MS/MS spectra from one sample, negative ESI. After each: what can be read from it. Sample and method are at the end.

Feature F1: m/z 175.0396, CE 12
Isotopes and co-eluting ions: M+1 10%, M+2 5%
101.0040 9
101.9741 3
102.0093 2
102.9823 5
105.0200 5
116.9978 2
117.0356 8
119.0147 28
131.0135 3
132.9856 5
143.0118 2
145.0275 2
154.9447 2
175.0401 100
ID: Probably not a sample metabolite as such: calcium adduct ion, CaC5H10N3Na-. Elutes at 2.8 min.

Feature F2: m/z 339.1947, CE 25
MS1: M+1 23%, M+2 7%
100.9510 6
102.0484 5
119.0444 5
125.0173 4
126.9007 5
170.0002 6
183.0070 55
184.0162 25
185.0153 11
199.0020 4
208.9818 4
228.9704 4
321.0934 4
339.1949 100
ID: Best ion formula, uncertain: C22H27O3-. Elutes at 3.3 min.

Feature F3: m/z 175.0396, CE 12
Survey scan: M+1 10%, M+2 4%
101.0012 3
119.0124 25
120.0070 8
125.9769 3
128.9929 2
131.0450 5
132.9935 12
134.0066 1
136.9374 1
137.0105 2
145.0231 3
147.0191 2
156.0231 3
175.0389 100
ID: Probably not a sample metabolite as such: calcium adduct ion, CaC4H11N2O3-. A better scan would help confirm this. Elutes at 3.5 min.

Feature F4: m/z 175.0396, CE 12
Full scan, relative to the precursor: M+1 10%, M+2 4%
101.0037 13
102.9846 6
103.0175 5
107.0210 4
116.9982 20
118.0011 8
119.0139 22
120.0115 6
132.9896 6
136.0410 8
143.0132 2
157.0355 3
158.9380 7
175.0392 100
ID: Losses from the precursor: CH4O to 143.0132. Best ion formula, uncertain: C10H7O3-. A better scan would help confirm this. Elutes at 3.8 min.

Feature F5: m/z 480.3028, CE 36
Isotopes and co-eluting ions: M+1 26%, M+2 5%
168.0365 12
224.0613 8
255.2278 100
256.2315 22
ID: Best ion formula, uncertain: C23H47NO7P-. Some main peaks are unassigned, so the spectrum may be mixed. Elutes at 3.8 min.

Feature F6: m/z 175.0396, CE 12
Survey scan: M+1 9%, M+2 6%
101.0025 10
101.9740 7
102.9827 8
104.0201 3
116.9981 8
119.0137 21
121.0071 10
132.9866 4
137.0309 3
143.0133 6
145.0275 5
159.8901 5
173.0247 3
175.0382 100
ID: Probably not a sample metabolite as such: calcium adduct ion, CaC4H11N2O3-. A better scan would help confirm this. Elutes at 4.2 min.

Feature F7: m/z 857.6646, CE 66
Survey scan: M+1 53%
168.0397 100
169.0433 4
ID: Best ion formula, uncertain: C48H94N2O8P-. A better scan would help confirm this. Elutes at 4.3 min.

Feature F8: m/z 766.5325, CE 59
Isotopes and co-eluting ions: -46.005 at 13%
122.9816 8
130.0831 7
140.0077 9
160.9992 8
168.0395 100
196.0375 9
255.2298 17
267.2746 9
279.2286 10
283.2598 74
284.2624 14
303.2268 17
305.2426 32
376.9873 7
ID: Peaks explained: 255.2298 C16H31O2-, 196.0375 C5H11NO5P-. Best ion formula, uncertain: C43H77NO8P-. Elutes at 4.5 min.

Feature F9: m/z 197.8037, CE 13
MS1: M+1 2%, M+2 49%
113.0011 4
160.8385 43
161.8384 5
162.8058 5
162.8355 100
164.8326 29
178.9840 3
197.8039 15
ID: Reads as inorganic or metal-containing ion. Elutes at 4.6 min.

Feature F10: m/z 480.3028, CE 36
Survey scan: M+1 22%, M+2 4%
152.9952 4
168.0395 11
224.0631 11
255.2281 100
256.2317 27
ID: Best ion formula, uncertain: C23H47NO7P-. Some main peaks are unassigned, so the spectrum may be mixed. Elutes at 4.6 min.

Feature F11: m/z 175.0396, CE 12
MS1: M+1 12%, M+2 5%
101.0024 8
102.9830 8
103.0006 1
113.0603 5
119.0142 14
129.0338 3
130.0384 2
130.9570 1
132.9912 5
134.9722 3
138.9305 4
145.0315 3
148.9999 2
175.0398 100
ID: Losses from the precursor: CH2O2 to 129.0338. Best ion formula, uncertain: C10H7O3-. A better scan would help confirm this. Elutes at 4.9 min.

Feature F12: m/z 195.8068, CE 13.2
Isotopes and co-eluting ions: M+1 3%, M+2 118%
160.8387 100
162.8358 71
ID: Reads as inorganic or metal-containing ion. Elutes at 5.1 min.

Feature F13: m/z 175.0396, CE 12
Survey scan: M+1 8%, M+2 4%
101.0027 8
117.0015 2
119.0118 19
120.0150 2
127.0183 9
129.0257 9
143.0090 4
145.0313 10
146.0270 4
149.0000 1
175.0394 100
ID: Probably not a sample metabolite as such: calcium adduct ion, CaC5H10N3Na-. Elutes at 5.4 min.

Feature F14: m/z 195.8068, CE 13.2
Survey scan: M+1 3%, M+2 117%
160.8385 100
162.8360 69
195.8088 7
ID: Reads as inorganic or metal-containing ion. Elutes at 5.9 min.

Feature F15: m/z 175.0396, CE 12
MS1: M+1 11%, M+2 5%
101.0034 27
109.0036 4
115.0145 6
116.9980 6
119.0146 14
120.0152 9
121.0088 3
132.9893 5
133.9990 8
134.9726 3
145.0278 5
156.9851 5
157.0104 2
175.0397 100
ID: Probably not a sample metabolite as such: calcium adduct ion, CaC4H11N2O3-. A better scan would help confirm this. Elutes at 5.9 min.

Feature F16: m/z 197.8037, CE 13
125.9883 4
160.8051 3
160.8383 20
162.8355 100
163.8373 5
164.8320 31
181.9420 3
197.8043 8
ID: Reads as inorganic or metal-containing ion. Elutes at 6.2 min.

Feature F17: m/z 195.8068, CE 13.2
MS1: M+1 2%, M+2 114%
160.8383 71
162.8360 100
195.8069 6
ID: Reads as inorganic or metal-containing ion. Elutes at 6.5 min.

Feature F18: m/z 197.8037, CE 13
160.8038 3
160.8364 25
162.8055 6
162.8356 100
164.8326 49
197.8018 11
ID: Reads as inorganic or metal-containing ion. Elutes at 7.2 min.

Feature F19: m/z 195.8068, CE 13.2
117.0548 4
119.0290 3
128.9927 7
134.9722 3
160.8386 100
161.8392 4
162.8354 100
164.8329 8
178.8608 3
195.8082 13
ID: Reads as inorganic or metal-containing ion. Elutes at 7.3 min.

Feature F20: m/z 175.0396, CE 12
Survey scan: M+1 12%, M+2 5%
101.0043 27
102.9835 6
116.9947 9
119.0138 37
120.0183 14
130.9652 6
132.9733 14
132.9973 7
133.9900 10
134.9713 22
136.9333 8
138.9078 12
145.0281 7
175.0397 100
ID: Losses from the precursor: CH2O to 145.0281. Best ion formula, uncertain: C10H7O3-. A better scan would help confirm this. Elutes at 7.3 min.

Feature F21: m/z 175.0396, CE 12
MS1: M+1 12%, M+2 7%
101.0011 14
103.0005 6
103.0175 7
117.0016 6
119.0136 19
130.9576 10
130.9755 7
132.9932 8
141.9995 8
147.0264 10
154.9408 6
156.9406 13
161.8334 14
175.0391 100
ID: Losses from the precursor: C3H6 to 132.9932. Best ion formula, uncertain: C10H7O3-. A better scan would help confirm this. Elutes at 8.0 min.

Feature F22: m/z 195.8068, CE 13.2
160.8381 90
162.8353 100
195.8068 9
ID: Reads as inorganic or metal-containing ion. Elutes at 8.0 min.

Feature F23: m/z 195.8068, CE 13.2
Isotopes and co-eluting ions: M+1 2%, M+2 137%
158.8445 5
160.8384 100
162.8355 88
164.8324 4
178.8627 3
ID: Reads as inorganic or metal-containing ion. Elutes at 8.6 min.

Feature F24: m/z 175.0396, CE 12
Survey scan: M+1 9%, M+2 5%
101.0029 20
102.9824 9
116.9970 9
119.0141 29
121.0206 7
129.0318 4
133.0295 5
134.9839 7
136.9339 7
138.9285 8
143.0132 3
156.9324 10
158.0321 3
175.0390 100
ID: Losses from the precursor: CH4O to 143.0132, C2H2O to 133.0295. Best ion formula, uncertain: C10H7O3-. A better scan would help confirm this. Elutes at 8.6 min.

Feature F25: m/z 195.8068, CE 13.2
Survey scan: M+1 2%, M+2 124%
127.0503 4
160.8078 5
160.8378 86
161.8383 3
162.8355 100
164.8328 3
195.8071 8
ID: Reads as inorganic or metal-containing ion. Elutes at 8.9 min.

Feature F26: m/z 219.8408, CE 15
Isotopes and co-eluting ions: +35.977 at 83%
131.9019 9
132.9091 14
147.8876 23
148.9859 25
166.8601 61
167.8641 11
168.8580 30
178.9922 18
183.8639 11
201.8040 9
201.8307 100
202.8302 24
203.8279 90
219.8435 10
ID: Reads as inorganic or metal-containing ion. Elutes at 8.9 min.

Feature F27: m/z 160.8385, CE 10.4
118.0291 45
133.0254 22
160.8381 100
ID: Reads as inorganic or metal-containing ion. A better scan would help confirm this. Elutes at 9.2 min.

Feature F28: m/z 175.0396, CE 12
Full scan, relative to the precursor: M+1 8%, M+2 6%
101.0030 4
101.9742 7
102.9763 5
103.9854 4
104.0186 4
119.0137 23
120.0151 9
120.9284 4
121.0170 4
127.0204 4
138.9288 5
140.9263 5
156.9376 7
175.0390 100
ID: Best ion formula, uncertain: C10H7O3-. A better scan would help confirm this. Elutes at 9.2 min.

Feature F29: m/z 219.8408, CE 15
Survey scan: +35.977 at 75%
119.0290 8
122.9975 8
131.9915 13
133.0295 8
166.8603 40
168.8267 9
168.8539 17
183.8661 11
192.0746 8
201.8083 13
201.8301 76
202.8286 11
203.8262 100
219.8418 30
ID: Reads as inorganic or metal-containing ion. Elutes at 9.4 min.

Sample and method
Sample origin: Homo sapiens
MS platform: Agilent 6550 QTOF
Clinical group: unexplained infertility
Method: HILIC negative mode
Material: follicular fluid
Run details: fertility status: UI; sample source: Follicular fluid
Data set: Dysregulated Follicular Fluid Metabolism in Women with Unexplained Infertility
